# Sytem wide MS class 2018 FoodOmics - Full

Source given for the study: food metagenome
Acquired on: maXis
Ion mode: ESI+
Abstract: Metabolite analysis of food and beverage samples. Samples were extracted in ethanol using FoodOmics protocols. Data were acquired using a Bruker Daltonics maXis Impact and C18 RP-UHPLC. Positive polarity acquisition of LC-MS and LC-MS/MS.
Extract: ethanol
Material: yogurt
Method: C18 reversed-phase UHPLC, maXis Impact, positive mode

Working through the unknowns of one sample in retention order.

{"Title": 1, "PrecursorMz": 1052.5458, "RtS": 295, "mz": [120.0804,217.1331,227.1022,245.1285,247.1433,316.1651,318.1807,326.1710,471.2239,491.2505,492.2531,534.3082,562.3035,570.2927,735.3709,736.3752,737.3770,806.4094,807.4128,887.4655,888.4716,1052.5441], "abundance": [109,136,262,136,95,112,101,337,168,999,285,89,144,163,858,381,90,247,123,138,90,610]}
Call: Tentatively CC(NC(=O)C(NC(=O)C(N)Cc1ccccc1)C(C)C)C(=O)N1CCCC1C(=O)NC(Cc1ccccc1)C(=O)N1CCCC1C(=O)NC(CCC(=O)O)C(=O)NC(C(=O)NC(Cc1ccccc1)C(=O)O)C(C)C or a related isomer (C55H73N9O12, [M+H]+). Class: Carboxylic acids and derivatives.
Peak formulas, by exact mass: 1052.5441 C55H74N9O12+ precursor; 318.1807 C17H24N3O3+; 316.1651 C17H22N3O3+; 247.1433 C14H19N2O2+; 245.1285 C14H17N2O2+; 227.1022 C10H15N2O4+; 217.1331 C13H17N2O+; 120.0804 C8H10N+
Candidates for C55H73N9O12 [M+H]+, with the chance of each: CC(NC(=O)C(NC(=O)C(N)Cc1ccccc1)C(C)C)C(=O)N1CCCC1C(=O)NC(Cc1ccccc1)C(=O)N1CCCC1C(=O)NC(CCC(=O)O)C(=O)NC(C(=O)NC(Cc1ccccc1)C(=O)O)C(C)C (0.67); none of these (0.33)

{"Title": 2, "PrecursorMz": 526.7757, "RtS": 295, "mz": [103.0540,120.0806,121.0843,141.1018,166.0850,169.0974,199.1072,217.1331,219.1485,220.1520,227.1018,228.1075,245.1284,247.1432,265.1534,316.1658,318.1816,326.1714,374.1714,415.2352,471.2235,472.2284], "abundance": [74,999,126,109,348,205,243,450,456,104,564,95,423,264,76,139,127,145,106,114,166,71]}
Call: Small ions: 120.0806 C8H10N+, 103.0540 C8H7+. Commonly read as 120.0806 (phenylalanine immonium), though other structures fit.

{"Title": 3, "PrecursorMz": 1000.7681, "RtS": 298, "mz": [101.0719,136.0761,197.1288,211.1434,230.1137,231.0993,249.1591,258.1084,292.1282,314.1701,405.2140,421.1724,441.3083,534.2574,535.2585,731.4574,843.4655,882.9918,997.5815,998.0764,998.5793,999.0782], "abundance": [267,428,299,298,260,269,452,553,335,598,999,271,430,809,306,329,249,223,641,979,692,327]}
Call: Small ions: 136.0761 C8H10NO+, 101.0719 C4H9N2O+. Commonly read as 136.0761 (tyrosine immonium), though other structures fit.

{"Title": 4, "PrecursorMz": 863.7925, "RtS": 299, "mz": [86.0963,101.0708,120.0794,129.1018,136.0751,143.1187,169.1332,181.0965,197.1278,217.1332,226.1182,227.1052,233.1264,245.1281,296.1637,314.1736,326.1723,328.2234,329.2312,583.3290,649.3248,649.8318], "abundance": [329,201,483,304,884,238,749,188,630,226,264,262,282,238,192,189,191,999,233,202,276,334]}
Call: Small ions: 143.1187 C7H15N2O+, 101.0708 C4H9N2O+, 86.0963 C5H12N+. Commonly read as 86.0963 (leucine or isoleucine immonium), though other structures fit.

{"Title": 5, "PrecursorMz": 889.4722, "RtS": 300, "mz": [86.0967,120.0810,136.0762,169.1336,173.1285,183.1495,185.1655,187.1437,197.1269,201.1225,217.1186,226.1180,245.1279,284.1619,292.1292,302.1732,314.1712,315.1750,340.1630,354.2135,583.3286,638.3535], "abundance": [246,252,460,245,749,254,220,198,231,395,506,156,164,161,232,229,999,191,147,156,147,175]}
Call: Small ions: 136.0762 C8H10NO+, 120.0810 C8H10N+, 86.0967 C5H12N+. Commonly read as 136.0762 (tyrosine immonium), 120.0810 (phenylalanine immonium), 86.0967 (leucine or isoleucine immonium), though other structures fit.

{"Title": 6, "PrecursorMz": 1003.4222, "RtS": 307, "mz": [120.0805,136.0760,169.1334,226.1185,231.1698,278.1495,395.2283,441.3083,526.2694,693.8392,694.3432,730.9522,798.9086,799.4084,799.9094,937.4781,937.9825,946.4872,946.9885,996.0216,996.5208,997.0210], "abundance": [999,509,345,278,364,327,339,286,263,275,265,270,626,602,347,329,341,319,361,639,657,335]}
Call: Small ions: 136.0760 C8H10NO+, 120.0805 C8H10N+. Commonly read as 136.0760 (tyrosine immonium), 120.0805 (phenylalanine immonium), though other structures fit.

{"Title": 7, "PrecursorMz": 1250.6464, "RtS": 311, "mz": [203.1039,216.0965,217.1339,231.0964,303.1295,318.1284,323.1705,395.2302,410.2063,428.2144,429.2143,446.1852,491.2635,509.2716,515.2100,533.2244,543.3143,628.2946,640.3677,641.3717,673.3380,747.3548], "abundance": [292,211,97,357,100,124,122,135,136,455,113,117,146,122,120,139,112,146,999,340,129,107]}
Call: Unassigned.

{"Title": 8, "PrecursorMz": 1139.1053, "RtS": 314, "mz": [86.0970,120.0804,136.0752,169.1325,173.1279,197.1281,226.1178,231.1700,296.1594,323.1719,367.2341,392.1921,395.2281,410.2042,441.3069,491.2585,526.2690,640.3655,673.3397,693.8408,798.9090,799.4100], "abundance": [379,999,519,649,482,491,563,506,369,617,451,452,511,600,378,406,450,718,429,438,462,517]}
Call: Small ions: 120.0804 C8H10N+, 86.0970 C5H12N+. Commonly read as 120.0804 (phenylalanine immonium), 86.0970 (leucine or isoleucine immonium), though other structures fit.

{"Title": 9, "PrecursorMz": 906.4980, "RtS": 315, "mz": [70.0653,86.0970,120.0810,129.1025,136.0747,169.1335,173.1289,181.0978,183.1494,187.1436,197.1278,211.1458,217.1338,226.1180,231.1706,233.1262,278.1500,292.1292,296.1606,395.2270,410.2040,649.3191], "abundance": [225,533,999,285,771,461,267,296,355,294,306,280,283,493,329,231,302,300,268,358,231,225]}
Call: Small ions: 129.1025 C6H13N2O+, 120.0810 C8H10N+, 86.0970 C5H12N+, 70.0653 C4H8N+. Commonly read as 120.0810 (phenylalanine immonium), 86.0970 (leucine or isoleucine immonium), 70.0653 (proline immonium), though other structures fit.

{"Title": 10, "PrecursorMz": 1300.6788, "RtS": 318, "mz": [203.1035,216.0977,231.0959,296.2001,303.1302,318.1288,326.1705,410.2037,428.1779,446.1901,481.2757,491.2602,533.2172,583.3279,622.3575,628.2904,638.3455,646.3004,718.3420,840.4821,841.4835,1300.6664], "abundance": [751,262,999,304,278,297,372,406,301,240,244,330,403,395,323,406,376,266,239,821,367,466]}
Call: Not annotated.

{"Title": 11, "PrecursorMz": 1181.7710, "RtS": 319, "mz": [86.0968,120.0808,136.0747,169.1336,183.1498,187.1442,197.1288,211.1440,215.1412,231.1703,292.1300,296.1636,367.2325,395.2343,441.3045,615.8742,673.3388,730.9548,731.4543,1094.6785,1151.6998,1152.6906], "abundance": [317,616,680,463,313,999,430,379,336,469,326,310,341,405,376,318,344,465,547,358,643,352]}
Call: Small ions: 120.0808 C8H10N+, 86.0968 C5H12N+. Commonly read as 120.0808 (phenylalanine immonium), 86.0968 (leucine or isoleucine immonium), though other structures fit.

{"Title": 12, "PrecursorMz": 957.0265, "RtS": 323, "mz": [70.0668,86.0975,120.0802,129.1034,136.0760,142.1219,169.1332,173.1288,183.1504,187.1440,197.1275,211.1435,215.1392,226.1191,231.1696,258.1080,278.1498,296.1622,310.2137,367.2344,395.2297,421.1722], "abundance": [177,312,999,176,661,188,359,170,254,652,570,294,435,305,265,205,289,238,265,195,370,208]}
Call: Small ions: 136.0760 C8H10NO+, 120.0802 C8H10N+. Commonly read as 136.0760 (tyrosine immonium), 120.0802 (phenylalanine immonium), though other structures fit.

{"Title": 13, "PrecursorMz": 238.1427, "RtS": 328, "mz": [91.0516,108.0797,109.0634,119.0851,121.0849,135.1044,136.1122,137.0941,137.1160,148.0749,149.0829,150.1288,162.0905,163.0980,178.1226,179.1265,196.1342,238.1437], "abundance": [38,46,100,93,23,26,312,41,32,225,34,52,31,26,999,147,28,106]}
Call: Likely formula C13H19NO3 ([M+H]+, ion C13H20NO3+).
Peak formulas, by exact mass: 238.1437 C13H20NO3+ precursor; 178.1226 C11H16NO+ loss of C2H4O2; 148.0749 C9H10NO+ loss of C4H10O2; 136.1122 C9H14N+ loss of C4H6O3; 119.0851 C9H11+ loss of C4H9NO3

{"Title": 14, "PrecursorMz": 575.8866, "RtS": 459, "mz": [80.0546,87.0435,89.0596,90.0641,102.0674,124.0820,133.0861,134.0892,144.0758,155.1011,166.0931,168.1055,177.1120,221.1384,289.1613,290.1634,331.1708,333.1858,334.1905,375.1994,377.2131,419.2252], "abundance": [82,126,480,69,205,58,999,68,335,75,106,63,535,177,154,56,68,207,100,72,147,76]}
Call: Small ions: 144.0758 C5H10N3O2+, 133.0861 C6H13O3+, 89.0596 C4H9O2+, 87.0435 C4H7O2+. Commonly read as 133.0861 (polyethylene glycol unit), 89.0596 (polyethylene glycol unit), though other structures fit.

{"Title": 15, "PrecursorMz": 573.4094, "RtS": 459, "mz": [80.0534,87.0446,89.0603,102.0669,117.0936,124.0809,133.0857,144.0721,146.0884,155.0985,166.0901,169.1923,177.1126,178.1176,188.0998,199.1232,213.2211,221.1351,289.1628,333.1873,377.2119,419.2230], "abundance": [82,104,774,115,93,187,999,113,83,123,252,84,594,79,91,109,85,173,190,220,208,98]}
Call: Small ions: 89.0603 C4H9O2+, 87.0446 C4H7O2+. Commonly read as 89.0603 (polyethylene glycol unit), though other structures fit.

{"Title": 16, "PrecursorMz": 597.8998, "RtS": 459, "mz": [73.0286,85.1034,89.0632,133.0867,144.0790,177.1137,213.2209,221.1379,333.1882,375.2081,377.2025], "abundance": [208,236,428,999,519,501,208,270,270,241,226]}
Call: Small ions: 133.0867 C6H13O3+, 73.0286 C3H5O2+. Commonly read as 133.0867 (polyethylene glycol unit), though other structures fit.

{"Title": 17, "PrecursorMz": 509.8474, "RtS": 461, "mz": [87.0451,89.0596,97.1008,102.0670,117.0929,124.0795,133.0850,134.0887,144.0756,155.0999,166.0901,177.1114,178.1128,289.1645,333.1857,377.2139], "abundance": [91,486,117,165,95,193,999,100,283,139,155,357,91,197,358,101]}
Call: Small ions: 97.1008 C7H13+, 89.0596 C4H9O2+, 87.0451 C4H7O2+. Commonly read as 89.0596 (polyethylene glycol unit), though other structures fit.

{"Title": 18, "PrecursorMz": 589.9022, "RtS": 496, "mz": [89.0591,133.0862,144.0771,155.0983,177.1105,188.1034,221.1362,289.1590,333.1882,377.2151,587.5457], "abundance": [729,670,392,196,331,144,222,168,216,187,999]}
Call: Small ions: 133.0862 C6H13O3+, 89.0591 C4H9O2+. Commonly read as 133.0862 (polyethylene glycol unit), 89.0591 (polyethylene glycol unit), though other structures fit.

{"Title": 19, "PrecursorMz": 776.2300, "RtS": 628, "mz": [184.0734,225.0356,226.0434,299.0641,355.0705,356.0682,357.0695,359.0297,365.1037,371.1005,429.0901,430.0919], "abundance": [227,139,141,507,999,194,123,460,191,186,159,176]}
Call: Reads as siloxane background ion. This scan alone may not settle the call.
